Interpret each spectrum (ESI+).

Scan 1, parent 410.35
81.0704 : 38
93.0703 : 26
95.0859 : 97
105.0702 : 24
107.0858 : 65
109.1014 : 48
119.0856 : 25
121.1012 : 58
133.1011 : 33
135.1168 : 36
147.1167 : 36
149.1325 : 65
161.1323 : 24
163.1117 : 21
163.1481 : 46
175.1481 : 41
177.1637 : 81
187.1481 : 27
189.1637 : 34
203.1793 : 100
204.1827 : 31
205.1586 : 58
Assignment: Composition C29H45O+; not identified further. What was isolated is the M+1 isotope of that ion. (p = 0.91). Eluted at 351 s.

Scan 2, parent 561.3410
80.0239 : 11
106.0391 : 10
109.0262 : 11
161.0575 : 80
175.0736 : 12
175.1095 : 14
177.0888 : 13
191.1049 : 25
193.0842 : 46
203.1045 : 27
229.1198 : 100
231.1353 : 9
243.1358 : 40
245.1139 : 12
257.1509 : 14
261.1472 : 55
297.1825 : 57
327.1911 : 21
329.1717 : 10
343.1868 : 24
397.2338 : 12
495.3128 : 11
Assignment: Fragments with one fitting formula: 80.0239 C3H2N3+. Formula: undetermined. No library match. Eluted at 350 s.

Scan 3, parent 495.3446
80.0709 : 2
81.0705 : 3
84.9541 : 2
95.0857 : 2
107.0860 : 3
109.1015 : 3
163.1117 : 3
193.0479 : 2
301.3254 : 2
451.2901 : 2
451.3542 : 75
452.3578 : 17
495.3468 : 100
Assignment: Formula: undetermined. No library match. Eluted at 349 s.

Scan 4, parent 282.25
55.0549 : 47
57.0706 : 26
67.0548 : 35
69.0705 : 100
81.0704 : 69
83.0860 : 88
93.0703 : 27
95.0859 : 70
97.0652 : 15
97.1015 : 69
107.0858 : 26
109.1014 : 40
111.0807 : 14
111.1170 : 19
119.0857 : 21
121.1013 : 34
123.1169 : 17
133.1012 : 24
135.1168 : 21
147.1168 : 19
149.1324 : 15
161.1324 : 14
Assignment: Fragments with one fitting formula: 81.0704 C6H9+, 69.0705 C5H9+, 67.0548 C5H7+. Formula: undetermined. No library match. Eluted at 349 s.

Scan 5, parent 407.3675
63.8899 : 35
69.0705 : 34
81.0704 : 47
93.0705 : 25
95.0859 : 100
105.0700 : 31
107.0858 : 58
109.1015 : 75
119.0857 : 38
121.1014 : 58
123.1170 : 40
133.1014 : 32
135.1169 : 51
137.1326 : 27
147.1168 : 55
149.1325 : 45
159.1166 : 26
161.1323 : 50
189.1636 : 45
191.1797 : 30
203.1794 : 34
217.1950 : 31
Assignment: Fragments with one fitting formula: 161.1323 C12H17+, 159.1166 C12H15+, 149.1325 C11H17+, 147.1168 C11H15+, 137.1326 C10H17+, 123.1170 C9H15+, 119.0857 C9H11+, 109.1015 C8H13+, 107.0858 C8H11+, 105.0700 C8H9+, 95.0859 C7H11+, 93.0705 C7H9+, 81.0704 C6H9+, 69.0705 C5H9+. Formula: undetermined. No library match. Eluted at 385 s.

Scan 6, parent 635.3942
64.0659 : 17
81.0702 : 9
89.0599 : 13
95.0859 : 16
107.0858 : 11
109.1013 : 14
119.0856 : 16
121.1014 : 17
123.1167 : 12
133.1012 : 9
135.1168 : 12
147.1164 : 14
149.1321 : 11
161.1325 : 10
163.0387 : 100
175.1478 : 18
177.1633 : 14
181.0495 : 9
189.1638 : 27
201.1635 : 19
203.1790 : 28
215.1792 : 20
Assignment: Fragments with one fitting formula: 161.1325 C12H17+, 149.1321 C11H17+, 123.1167 C9H15+, 119.0856 C9H11+, 109.1013 C8H13+, 107.0858 C8H11+, 95.0859 C7H11+, 89.0599 C4H9O2+, 81.0702 C6H9+. Formula: undetermined. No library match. Eluted at 387 s.

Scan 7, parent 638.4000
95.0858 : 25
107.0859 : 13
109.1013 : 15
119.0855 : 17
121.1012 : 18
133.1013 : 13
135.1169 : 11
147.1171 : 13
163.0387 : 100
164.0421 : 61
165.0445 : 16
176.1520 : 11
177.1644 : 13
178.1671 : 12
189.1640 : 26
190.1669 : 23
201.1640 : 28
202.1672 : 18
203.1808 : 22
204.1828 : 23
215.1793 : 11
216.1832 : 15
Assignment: Fragments with one fitting formula: 147.1171 C11H15+, 119.0855 C9H11+, 109.1013 C8H13+, 107.0859 C8H11+, 95.0858 C7H11+. Formula: undetermined. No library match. Eluted at 375 s.

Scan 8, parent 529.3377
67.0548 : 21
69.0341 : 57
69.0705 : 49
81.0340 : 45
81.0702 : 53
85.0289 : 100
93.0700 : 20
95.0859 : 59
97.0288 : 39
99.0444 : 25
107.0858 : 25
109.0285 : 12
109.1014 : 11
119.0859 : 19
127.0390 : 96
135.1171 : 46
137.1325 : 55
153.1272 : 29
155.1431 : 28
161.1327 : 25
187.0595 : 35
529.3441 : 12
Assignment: Fragments with one fitting formula: 161.1327 C12H17+, 155.1431 C10H19O+, 153.1272 C10H17O+, 137.1325 C10H17+, 127.0390 C6H7O3+, 119.0859 C9H11+, 109.1014 C8H13+, 109.0285 C6H5O2+, 107.0858 C8H11+, 99.0444 C5H7O2+, 97.0288 C5H5O2+, 95.0859 C7H11+, 93.0700 C7H9+, 85.0289 C4H5O2+, 81.0702 C6H9+, 81.0340 C5H5O+, 69.0705 C5H9+, 69.0341 C4H5O+, 67.0548 C5H7+. Formula: undetermined. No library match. Eluted at 366 s.

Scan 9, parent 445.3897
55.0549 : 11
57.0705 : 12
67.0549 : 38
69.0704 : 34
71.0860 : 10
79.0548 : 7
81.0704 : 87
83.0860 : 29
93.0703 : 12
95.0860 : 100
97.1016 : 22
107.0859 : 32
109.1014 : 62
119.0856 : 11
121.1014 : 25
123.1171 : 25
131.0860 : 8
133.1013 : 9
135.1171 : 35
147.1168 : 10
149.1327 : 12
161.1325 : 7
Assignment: Fragments with one fitting formula: 161.1325 C12H17+, 149.1327 C11H17+, 147.1168 C11H15+, 131.0860 C10H11+, 123.1171 C9H15+, 119.0856 C9H11+, 109.1014 C8H13+, 107.0859 C8H11+, 97.1016 C7H13+, 95.0860 C7H11+, 93.0703 C7H9+, 83.0860 C6H11+, 81.0704 C6H9+, 79.0548 C6H7+, 71.0860 C5H11+, 69.0704 C5H9+. Formula: undetermined. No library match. Eluted at 368 s.

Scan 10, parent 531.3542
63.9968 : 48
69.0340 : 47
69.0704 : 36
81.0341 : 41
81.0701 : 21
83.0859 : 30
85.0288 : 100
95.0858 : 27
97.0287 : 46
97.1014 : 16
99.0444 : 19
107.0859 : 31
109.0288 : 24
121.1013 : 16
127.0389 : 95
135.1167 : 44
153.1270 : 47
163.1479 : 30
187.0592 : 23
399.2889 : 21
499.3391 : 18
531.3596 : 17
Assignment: Fragments with one fitting formula: 163.1479 C12H19+, 127.0389 C6H7O3+, 109.0288 C6H5O2+, 107.0859 C8H11+, 99.0444 C5H7O2+, 97.1014 C7H13+, 97.0287 C5H5O2+, 95.0858 C7H11+, 85.0288 C4H5O2+, 83.0859 C6H11+, 81.0701 C6H9+, 81.0341 C5H5O+, 69.0704 C5H9+, 69.0340 C4H5O+. Formula: undetermined. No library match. Eluted at 384 s.

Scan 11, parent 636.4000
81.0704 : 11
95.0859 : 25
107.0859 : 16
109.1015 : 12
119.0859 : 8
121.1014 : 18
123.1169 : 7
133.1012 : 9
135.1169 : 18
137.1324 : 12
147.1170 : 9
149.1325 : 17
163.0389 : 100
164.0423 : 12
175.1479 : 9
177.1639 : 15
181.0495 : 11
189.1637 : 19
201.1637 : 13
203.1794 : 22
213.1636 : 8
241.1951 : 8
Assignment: Fragments with one fitting formula: 149.1325 C11H17+, 147.1170 C11H15+, 137.1324 C10H17+, 123.1169 C9H15+, 119.0859 C9H11+, 109.1015 C8H13+, 107.0859 C8H11+, 95.0859 C7H11+, 81.0704 C6H9+. Formula: undetermined. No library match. Eluted at 363 s.

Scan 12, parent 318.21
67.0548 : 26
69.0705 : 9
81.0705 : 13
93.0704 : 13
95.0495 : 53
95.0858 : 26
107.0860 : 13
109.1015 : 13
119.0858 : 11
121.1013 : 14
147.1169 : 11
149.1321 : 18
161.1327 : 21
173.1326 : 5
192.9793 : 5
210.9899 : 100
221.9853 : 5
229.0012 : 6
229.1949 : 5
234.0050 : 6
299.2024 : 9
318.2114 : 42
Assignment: Fragments with one fitting formula: 109.1015 C8H13+, 107.0860 C8H11+, 95.0858 C7H11+, 95.0495 C6H7O+, 93.0704 C7H9+, 81.0705 C6H9+, 69.0705 C5H9+, 67.0548 C5H7+. Formula: undetermined. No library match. Eluted at 363 s.

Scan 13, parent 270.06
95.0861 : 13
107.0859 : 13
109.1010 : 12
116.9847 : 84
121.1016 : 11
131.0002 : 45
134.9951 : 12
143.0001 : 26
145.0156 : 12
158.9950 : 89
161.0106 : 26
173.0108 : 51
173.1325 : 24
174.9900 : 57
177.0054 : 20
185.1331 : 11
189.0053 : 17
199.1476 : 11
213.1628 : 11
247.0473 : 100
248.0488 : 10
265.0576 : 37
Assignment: Formula: undetermined. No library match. Eluted at 372 s.

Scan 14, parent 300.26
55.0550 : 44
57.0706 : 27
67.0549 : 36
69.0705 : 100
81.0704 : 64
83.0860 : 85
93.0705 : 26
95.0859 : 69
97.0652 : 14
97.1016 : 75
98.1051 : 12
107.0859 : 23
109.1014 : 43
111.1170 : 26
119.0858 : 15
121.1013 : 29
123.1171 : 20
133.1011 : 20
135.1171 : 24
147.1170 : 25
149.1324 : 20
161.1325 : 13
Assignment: Fragments with one fitting formula: 97.1016 C7H13+, 97.0652 C6H9O+, 95.0859 C7H11+, 93.0705 C7H9+, 83.0860 C6H11+, 81.0704 C6H9+. Formula: undetermined. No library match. Eluted at 351 s.

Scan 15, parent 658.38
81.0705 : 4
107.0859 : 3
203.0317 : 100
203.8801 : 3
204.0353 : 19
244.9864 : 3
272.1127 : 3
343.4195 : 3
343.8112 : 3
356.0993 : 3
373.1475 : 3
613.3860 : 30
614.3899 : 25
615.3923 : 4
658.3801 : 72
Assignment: Likely formula C39H54O7 ([M+Na]+, ion C39H54NaO7+). Likely class: Prenol lipids. What was isolated is the M+1 isotope of that ion. (p = 0.92). Eluted at 374 s.

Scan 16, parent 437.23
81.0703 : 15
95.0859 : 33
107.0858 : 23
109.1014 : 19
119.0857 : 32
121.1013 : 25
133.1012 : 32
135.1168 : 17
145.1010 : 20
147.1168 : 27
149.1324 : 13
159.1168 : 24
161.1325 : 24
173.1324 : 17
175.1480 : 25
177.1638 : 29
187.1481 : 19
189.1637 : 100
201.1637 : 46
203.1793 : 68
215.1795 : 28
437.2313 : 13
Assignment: Fragments with one fitting formula: 173.1324 C13H17+, 161.1325 C12H17+, 159.1168 C12H15+, 149.1324 C11H17+, 147.1168 C11H15+, 145.1010 C11H13+, 119.0857 C9H11+, 109.1014 C8H13+, 107.0858 C8H11+, 95.0859 C7H11+, 81.0703 C6H9+. Formula: undetermined. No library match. Eluted at 356 s.

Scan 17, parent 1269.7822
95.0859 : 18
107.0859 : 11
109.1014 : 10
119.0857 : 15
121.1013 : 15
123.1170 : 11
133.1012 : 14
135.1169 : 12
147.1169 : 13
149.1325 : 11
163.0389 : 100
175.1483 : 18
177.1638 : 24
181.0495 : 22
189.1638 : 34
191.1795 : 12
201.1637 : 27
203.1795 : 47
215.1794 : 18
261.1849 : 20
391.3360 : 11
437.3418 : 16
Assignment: Fragments with one fitting formula: 149.1325 C11H17+, 147.1169 C11H15+, 123.1170 C9H15+, 119.0857 C9H11+, 109.1014 C8H13+, 107.0859 C8H11+, 95.0859 C7H11+. Formula: undetermined. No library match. Eluted at 378 s.

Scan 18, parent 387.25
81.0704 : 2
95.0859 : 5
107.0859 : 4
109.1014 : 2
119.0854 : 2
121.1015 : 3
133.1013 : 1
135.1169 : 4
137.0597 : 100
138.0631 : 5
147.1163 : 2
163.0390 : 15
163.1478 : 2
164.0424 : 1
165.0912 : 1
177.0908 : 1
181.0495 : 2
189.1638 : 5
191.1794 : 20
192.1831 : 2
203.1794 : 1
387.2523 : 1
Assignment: Formula: undetermined. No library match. Eluted at 373 s.

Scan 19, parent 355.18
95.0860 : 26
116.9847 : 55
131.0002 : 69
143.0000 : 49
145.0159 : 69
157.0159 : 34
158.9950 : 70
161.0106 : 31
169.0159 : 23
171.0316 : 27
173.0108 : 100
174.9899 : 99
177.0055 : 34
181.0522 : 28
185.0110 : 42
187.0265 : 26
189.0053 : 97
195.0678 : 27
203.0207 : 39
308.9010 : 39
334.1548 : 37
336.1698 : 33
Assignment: Likely calcium adduct ion: CaC18H30NO2Na+. (p = 0.57). Eluted at 351 s.

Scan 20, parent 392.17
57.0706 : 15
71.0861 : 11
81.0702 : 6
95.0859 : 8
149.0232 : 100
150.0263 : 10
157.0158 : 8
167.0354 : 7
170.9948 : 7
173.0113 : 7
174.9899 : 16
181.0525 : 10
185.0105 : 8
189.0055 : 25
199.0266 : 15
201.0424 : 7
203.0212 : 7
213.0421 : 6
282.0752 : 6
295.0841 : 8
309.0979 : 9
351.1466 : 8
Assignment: Reads as metal adduct ion. A better scan would help confirm this. (p = 0.75). Eluted at 364 s.

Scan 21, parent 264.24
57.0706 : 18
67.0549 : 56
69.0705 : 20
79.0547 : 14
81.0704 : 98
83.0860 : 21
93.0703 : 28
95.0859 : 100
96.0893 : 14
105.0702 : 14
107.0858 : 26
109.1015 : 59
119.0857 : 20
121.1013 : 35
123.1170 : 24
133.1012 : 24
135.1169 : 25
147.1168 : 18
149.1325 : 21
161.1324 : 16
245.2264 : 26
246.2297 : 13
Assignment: Tentatively the lipid FA 18:2 (C18H32O2, [M+H-H2O]+). What was isolated is the M+1 isotope of that ion. (p = 0.52). Eluted at 350 s.

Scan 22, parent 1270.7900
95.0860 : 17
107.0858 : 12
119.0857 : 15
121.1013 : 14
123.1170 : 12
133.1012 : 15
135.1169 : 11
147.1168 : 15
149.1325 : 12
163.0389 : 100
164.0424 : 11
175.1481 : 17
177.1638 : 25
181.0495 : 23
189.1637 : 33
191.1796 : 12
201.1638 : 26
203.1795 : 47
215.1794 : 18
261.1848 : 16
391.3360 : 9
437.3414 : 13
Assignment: Fragments with one fitting formula: 149.1325 C11H17+, 147.1168 C11H15+, 123.1170 C9H15+, 119.0857 C9H11+, 107.0858 C8H11+, 95.0860 C7H11+. Formula: undetermined. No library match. Eluted at 378 s.

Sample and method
Species: Euphorbiaceae
MS platform: Q-Exactive Plus
Preparation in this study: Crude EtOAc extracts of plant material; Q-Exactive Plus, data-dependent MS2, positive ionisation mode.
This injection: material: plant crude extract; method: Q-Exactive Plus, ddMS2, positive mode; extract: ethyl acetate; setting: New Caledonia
Title: New Caledonian Euphorbiaceae part1
MassIVE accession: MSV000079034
